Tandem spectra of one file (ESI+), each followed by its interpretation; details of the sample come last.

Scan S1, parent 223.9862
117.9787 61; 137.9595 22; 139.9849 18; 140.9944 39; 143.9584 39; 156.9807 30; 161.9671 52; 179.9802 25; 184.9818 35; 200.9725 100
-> Likely inorganic or metal-containing ion. Retention time: 14.6 min.

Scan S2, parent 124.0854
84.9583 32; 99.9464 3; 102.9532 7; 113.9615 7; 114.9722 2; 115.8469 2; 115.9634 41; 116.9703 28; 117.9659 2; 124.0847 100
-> Likely inorganic or metal-containing ion. Retention time: 14.7 min.

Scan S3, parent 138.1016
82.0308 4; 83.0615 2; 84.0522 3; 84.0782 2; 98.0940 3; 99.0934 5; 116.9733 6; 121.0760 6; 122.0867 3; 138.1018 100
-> Tentative composition C7H12N3+. A better scan would help confirm this. Retention time: 14.6 min.

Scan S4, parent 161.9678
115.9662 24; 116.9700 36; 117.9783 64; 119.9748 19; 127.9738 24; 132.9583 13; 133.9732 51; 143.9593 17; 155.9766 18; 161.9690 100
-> Likely inorganic or metal-containing ion. Retention time: 14.7 min.

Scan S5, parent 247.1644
124.0854 100 C6H10N3+; 125.0878 17; 147.0984 5; 148.0840 8; 161.1099 5; 165.1107 12 C8H13N4+; 170.9595 6; 189.1077 5; 206.1357 6; 247.1616 40 precursor
-> Tentative composition C12H19N6+. A better scan would help confirm this. Retention time: 14.6 min.

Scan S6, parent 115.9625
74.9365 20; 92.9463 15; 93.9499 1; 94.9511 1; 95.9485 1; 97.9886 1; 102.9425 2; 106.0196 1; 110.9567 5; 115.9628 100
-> Likely inorganic or metal-containing ion. A better scan would help confirm this. Retention time: 14.6 min.

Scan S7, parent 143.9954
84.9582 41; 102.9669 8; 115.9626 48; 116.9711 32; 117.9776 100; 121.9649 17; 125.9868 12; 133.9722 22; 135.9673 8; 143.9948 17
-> Likely inorganic or metal-containing ion. Retention time: 14.7 min.

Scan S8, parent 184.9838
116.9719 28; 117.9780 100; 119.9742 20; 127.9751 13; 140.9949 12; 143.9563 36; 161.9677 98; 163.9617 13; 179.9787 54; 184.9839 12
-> Likely inorganic or metal-containing ion. Retention time: 14.6 min.

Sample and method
Sample origin: Citrus sinensis
Acquired on: maXis 4G
Preparation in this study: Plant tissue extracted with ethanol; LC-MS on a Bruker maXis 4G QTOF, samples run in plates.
Run details: hlb disease rating: 3; material: Roots; genotype: rootstock: Swingle; strain: Valencia
Title: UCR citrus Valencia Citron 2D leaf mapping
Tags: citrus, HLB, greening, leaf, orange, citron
